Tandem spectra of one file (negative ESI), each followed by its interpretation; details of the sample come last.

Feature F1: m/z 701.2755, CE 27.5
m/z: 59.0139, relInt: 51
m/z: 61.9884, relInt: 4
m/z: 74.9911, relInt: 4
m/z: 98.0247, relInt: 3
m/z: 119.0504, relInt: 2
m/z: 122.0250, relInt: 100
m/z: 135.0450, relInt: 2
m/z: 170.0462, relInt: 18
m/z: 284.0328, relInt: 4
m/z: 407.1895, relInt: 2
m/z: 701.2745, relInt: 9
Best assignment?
Small ions: 170.0462 C7H8NO4-, 59.0139 C2H3O2-.

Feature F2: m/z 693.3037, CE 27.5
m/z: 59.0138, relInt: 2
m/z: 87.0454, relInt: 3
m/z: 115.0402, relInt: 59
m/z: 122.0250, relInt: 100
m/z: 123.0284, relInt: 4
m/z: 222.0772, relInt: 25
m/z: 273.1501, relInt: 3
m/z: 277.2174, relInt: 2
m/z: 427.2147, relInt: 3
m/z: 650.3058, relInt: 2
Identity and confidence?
Small ions: 115.0402 C5H7O3-. Candidate ion formulas, none certain: C37H45N2O11- 0.12.

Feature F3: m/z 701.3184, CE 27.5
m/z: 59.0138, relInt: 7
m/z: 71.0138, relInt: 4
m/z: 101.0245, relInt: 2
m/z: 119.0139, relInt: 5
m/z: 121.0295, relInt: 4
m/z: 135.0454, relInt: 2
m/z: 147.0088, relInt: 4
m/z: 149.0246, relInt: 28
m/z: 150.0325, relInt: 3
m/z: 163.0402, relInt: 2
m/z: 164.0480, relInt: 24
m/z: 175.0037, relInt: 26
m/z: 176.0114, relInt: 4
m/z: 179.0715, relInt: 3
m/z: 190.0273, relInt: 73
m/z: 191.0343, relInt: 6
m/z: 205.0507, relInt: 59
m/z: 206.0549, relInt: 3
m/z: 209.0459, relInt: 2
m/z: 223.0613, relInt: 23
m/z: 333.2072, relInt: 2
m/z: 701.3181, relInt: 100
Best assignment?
Best ion formula, uncertain: C37H49O13-.
Peak formulas, by exact mass: 59.0138 C2H3O2-; 71.0138 C3H3O2-; 121.0295 C7H5O2-; 149.0246 C8H5O3-; 164.0480 C9H8O3-•; 179.0715 C10H11O3-; 190.0273 C10H6O4-•; 191.0343 C10H7O4-; 205.0507 C11H9O4-; 223.0613 C11H11O5-; 701.3181 C37H49O13- precursor

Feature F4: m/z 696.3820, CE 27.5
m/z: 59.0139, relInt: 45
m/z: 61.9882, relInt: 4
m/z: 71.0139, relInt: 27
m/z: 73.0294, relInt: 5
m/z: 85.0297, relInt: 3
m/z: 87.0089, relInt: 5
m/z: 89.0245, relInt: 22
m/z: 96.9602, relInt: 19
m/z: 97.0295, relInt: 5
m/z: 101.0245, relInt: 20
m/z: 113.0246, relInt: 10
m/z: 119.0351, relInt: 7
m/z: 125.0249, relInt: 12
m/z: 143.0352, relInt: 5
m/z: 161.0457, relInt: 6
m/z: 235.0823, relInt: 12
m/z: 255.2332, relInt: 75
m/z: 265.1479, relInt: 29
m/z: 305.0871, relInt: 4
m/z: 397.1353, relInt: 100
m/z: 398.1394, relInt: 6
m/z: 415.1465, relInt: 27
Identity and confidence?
Small ions: 161.0457 C6H9O5-, 125.0249 C6H5O3-, 119.0351 C4H7O4-, 113.0246 C5H5O3-, 101.0245 C4H5O3-, 97.0295 C5H5O2-, 89.0245 C3H5O3-, 87.0089 C3H3O3-, 73.0294 C3H5O2-, 71.0139 C3H3O2-, 59.0139 C2H3O2-.

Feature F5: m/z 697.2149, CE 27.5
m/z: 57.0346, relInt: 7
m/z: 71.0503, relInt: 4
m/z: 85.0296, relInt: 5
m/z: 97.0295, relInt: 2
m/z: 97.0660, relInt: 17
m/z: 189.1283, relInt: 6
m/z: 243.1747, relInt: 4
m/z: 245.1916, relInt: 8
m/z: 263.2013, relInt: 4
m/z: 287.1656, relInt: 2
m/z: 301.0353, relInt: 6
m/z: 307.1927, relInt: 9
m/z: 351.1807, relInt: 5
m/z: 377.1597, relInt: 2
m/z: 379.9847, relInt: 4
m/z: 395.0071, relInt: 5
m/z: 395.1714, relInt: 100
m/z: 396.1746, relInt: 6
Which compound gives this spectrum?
Small ions: 97.0660 C6H9O-, 57.0346 C3H5O-. Candidate ion formulas, none certain: C36H41O10S2- 0.12.

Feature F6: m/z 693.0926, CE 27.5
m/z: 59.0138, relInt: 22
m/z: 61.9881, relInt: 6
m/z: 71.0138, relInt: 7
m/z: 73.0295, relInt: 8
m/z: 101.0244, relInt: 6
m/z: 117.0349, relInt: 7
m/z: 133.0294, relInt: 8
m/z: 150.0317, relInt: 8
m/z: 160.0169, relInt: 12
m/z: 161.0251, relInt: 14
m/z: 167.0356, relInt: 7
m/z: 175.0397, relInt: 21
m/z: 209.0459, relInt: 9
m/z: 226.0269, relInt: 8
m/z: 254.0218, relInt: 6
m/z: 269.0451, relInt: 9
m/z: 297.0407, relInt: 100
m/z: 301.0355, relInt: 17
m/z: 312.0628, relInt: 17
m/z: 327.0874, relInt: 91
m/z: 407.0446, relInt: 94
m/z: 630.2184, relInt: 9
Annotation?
Small ions: 101.0244 C4H5O3-, 73.0295 C3H5O2-, 71.0138 C3H3O2-, 59.0138 C2H3O2-.

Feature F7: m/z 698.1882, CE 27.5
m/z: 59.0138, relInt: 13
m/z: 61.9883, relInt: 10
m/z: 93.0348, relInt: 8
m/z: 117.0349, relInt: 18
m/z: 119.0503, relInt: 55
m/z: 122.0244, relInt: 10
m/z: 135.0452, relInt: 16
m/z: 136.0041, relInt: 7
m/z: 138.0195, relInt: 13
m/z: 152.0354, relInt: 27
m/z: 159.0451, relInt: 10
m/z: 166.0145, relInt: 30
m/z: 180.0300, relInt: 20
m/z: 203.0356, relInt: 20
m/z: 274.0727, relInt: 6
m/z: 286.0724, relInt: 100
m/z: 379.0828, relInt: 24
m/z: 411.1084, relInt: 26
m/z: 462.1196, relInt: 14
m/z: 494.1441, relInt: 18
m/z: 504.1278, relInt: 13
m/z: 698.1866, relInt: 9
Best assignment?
Candidate ion formulas, none certain: C37H32NO13- 0.65. Assuming C37H32NO13-: main product ions: 462.1196 C25H20NO8-, 411.1084 C22H19O8-, 379.0828 C21H15O7-, 286.0724 C15H12NO5-, 274.0727 C14H12NO5-, 203.0356 C11H7O4-, 180.0300 C8H6NO4-, 166.0145 C7H4NO4-, 159.0451 C10H7O2-, 152.0354 C7H6NO3-, 138.0195 C6H4NO3-, 135.0452 C8H7O2-, 122.0244 C6H4NO2-, 119.0503 C8H7O-, 117.0349 C8H5O-, 93.0348 C6H5O-, 59.0138 C2H3O2-.

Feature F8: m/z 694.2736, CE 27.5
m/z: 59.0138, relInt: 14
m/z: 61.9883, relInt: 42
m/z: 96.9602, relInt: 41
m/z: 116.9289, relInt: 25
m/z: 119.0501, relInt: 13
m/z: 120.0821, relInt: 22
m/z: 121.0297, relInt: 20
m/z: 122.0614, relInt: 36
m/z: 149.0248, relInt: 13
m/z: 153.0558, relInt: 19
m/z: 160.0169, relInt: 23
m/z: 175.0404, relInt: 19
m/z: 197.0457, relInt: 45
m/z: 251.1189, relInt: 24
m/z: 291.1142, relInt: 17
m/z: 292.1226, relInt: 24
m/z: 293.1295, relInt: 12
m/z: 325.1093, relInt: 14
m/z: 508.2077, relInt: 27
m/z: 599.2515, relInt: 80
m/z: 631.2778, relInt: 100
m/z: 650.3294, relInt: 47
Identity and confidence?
Small ions: 153.0558 C8H9O3-, 122.0614 C7H8NO-, 120.0821 C8H10N-, 59.0138 C2H3O2-.

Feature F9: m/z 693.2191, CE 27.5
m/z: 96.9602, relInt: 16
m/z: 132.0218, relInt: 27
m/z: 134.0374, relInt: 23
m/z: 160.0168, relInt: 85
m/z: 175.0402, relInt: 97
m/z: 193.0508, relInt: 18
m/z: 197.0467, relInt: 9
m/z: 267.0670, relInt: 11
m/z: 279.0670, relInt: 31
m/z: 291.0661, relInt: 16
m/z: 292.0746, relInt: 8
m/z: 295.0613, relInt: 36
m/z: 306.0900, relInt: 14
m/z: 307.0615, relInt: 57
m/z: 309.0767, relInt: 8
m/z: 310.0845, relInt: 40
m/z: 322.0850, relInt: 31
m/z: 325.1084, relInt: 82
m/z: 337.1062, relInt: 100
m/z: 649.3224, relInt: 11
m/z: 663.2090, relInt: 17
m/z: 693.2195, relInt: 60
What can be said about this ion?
Ion C36H37O14-, likely [M-H]- of C36H38O14; structure open.
Chance of each structure for C36H38O14 [M-H]-: COc1cc(C=CC(=O)OCC2OC(OCC3c4cc(C=CC=O)cc(OC)c4OC3c3ccc(O)c(OC)c3)C(O)C(O)C2O)ccc1O 29%; none of these 71%
Peak formulas, by exact mass: 134.0374 C8H6O2-•; 175.0402 C10H7O3-; 193.0508 C10H9O4-; 197.0467 C9H9O5-; 267.0670 C16H11O4-; 279.0670 C17H11O4-; 291.0661 C18H11O4-; 295.0613 C17H11O5-; 306.0900 C19H14O4-•; 307.0615 C18H11O5-; 309.0767 C18H13O5-; 310.0845 C18H14O5-•; 322.0850 C19H14O5-•; 325.1084 C19H17O5-; 663.2090 C35H35O13- (CH2O lost); 693.2195 C36H37O14- precursor

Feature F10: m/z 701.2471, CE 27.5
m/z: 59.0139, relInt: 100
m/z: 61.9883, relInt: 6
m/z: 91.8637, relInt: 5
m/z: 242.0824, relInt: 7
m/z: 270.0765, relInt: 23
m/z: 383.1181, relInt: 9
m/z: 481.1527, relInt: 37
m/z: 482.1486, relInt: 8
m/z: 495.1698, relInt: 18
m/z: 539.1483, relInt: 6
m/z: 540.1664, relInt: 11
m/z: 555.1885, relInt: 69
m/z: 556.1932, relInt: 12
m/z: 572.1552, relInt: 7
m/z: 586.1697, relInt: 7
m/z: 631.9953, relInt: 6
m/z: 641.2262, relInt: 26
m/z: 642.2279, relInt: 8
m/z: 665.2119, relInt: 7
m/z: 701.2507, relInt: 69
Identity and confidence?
Precursor loses C2H4O2 to 641.2262, C6H10O4 to 555.1885. Small ions: 59.0139 C2H3O2-.

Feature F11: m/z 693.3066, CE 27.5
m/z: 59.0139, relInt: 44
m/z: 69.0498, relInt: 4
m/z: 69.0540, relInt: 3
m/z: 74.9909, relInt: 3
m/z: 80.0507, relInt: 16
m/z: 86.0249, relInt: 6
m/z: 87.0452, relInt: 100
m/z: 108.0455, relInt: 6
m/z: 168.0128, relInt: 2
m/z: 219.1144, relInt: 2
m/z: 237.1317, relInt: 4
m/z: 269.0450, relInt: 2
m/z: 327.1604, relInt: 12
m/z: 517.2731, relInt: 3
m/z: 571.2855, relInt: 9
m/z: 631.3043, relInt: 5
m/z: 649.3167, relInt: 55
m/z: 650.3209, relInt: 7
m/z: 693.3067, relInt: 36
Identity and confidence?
Precursor loses CO2 to 649.3167. Small ions: 108.0455 C6H6NO-, 87.0452 C4H7O2-, 86.0249 C3H4NO2-, 80.0507 C5H6N-, 59.0139 C2H3O2-.

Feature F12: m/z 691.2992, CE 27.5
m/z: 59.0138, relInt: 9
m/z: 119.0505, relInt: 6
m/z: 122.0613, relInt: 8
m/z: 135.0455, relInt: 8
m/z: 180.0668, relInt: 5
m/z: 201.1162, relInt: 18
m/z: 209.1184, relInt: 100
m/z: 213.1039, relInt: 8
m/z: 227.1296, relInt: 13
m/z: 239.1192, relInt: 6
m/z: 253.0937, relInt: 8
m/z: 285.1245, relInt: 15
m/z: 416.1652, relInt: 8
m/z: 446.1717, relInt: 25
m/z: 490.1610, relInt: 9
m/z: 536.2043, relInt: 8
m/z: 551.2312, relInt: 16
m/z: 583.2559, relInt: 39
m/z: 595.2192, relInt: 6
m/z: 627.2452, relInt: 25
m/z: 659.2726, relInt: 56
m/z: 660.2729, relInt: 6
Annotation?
Precursor loses CH4O to 659.2726. Small ions: 122.0613 C7H8NO-, 59.0138 C2H3O2-.

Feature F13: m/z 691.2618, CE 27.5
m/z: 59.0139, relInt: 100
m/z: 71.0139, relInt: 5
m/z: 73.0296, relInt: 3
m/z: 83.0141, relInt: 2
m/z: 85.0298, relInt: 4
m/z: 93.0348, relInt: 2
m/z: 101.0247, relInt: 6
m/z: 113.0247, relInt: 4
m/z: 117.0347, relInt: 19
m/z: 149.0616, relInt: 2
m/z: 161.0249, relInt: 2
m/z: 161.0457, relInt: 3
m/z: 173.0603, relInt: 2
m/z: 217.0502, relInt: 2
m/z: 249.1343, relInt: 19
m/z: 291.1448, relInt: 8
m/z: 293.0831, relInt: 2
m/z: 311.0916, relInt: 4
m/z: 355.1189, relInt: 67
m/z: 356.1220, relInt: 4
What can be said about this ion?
Best ion formula, uncertain: C34H43O15-.
Peak formulas, by exact mass: 59.0139 C2H3O2-; 71.0139 C3H3O2-; 101.0247 C4H5O3-; 117.0347 C8H5O-; 249.1343 C11H21O6-; 291.1448 C13H23O7-; 355.1189 C20H19O6-

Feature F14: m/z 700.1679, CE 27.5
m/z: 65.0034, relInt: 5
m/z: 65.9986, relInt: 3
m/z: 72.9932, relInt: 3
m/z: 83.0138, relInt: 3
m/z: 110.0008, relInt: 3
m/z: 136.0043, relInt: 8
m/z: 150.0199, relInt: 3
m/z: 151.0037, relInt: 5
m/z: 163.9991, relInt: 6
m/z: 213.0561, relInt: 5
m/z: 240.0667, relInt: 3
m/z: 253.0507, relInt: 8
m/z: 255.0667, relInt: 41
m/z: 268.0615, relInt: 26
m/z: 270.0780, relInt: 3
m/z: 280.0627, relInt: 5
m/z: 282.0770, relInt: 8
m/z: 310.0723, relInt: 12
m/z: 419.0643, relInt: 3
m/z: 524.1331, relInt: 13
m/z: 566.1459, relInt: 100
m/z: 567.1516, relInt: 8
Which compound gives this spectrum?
Best ion formula, uncertain: C36H30NO14-.
Peak formulas, by exact mass: 65.0034 C4HO-; 213.0561 C13H9O3-; 253.0507 C15H9O4-; 255.0667 C15H11O4-; 268.0615 C15H10NO4-; 280.0627 C16H10NO4-; 282.0770 C16H12NO4-; 310.0723 C17H12NO5-; 524.1331 C27H24O11-•; 566.1459 C32H24NO9- (C4H6O5 lost)

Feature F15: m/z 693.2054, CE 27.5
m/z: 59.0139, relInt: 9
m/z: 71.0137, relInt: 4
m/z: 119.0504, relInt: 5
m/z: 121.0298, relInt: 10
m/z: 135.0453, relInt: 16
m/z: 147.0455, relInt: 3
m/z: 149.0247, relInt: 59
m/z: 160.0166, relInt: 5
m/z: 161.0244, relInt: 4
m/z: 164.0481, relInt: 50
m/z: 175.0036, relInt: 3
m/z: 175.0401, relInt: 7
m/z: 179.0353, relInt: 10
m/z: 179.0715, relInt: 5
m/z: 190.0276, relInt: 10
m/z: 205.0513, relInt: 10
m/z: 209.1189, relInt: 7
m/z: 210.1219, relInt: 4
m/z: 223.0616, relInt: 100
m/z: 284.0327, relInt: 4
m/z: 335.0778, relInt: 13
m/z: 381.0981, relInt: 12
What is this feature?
[M-H]- of C32H38O17; probably COc1cc(C=CC(=O)OC2C(O)C(CO)OC2(CO)OC2OC(COC(=O)C=Cc3ccc(O)cc3)C(O)C(O)C2O)cc(OC)c1O or a near isomer. Likely class: Cinnamic acids and derivatives.
Peak formulas, by exact mass: 59.0139 C2H3O2-; 71.0137 C3H3O2-; 119.0504 C8H7O-; 121.0298 C7H5O2-; 135.0453 C8H7O2-; 149.0247 C8H5O3-; 164.0481 C9H8O3-•; 175.0401 C10H7O3-; 179.0353 C9H7O4-; 179.0715 C10H11O3-; 205.0513 C11H9O4-; 209.1189 C12H17O3-; 223.0616 C11H11O5-; 335.0778 C16H15O8-; 381.0981 C21H17O7-

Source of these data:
Species named by the depositors: Scutellaria barbata
Acquired on: Q Exactive
Title: Reference metabolome of Scutellaria barbata, several tissues, redundant spectra removed
